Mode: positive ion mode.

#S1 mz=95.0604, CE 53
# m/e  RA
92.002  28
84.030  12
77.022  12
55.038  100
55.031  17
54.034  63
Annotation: Composition C5H7N2+; not identified further. Some main peaks are unassigned, so the spectrum may be mixed. Retention time: 12.4 min.

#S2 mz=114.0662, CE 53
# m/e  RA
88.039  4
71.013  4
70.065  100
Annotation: Ion C4H8N3O+, likely [M+H]+ of C4H7N3O; structure open. Retention time: 12.4 min.

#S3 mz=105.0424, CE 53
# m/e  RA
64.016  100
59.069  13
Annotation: Ion formula probably C4H6N2Na+. Confidence 0.65. Retention time: 12.5 min.
Annotated peaks: 64.016: C2H3NNa+ (C2H3N lost)

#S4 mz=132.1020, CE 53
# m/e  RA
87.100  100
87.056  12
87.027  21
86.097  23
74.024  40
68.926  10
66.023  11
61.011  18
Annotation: Ion C6H14NO2+, likely [M+H]+ of C6H13NO2; structure open. Some main peaks are unassigned, so the spectrum may be mixed. Retention time: 12.5 min.

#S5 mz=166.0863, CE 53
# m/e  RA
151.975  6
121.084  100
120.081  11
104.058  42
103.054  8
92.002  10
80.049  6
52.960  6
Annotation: Composition C9H12NO2+; not identified further. Some main peaks are unassigned, so the spectrum may be mixed. Retention time: 12.5 min.

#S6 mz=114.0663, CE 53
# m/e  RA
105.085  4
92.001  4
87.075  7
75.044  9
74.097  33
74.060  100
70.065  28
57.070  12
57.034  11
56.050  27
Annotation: Composition C4H8N3O+; not identified further. A better scan would help confirm this. Confidence 0.96. Retention time: 12.5 min.
Annotated peaks: 56.050: C3H6N+ (CH2N2O lost) | 57.034: C3H5O+ (CH3N3 lost) | 74.060: C3H8NO+ (CN2 lost)

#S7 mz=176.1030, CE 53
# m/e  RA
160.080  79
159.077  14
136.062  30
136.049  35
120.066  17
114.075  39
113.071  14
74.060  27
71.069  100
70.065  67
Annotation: Composition C6H14N3O3+; not identified further. Some main peaks are unassigned, so the spectrum may be mixed. Retention time: 12.6 min.

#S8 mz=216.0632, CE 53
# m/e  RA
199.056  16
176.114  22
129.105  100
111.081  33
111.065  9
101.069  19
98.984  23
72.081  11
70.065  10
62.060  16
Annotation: Ion formula probably C5H15NO6P+. Some main peaks are unassigned, so the spectrum may be mixed. Retention time: 12.7 min.

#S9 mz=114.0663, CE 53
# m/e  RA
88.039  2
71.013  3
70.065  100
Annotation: Composition C4H8N3O+; not identified further. Retention time: 12.8 min.

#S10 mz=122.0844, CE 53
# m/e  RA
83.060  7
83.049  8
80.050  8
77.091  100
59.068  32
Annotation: Low-mass fragments fit 83.060 C4H7N2+, 80.050 C5H6N+. Retention time: 12.8 min.

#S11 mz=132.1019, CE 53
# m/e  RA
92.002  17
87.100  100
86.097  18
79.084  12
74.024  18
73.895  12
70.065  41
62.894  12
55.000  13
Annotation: Ion C6H14NO2+, likely [M+H]+ of C6H13NO2; structure open. Some main peaks are unassigned, so the spectrum may be mixed. Retention time: 12.9 min.

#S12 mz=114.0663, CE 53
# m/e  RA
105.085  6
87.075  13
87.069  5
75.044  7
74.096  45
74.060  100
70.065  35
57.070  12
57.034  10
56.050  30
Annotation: Composition C4H8N3O+; not identified further. A better scan would help confirm this. Confidence 0.97. Retention time: 12.9 min.
Annotated peaks: 56.050: C3H6N+ (CH2N2O lost) | 57.034: C3H5O+ (CH3N3 lost) | 74.060: C3H8NO+ (CN2 lost)

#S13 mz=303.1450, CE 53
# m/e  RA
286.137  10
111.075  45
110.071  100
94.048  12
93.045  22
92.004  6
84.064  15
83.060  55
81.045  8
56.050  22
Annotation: Ion C15H19N4O3+, likely [M+H]+ of C15H18N4O3; structure open. Likely class: Carboxylic acids and derivatives. Confidence 0.98. Retention time: 13.0 min.
Annotated peaks: 56.050: C3H6N+ | 81.045: C4H5N2+ | 83.060: C4H7N2+ | 93.045: C5H5N2+ | 110.071: C5H8N3+
Ranked candidates for C15H18N4O3 [M+H]+: Histidinyl-Phenylalanine, NC(Cc1cnc[nH]1)C(=O)NC(Cc1ccccc1)C(=O)O, p=15% | other, p=85%

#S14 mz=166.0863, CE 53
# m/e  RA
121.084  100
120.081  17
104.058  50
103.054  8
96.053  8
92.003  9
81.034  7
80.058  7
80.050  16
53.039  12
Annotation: Composition C9H12NO2+; not identified further. Some main peaks are unassigned, so the spectrum may be mixed. Retention time: 13.0 min.

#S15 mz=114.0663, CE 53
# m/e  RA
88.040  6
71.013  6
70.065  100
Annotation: Composition C4H8N3O+; not identified further. Possibly formed in the source. Retention time: 13.2 min.

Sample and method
Instrument: Thermo Q Exactive Orbitrap
Run type: pooled QC
Sample metadata: treatment group: Quality Control; material: Duodenum; chromatography: HILIC; Merck SeQuant ZIC-HILIC (150 x 2.1 mm, 5 µm); sample source: Quality Control
Study: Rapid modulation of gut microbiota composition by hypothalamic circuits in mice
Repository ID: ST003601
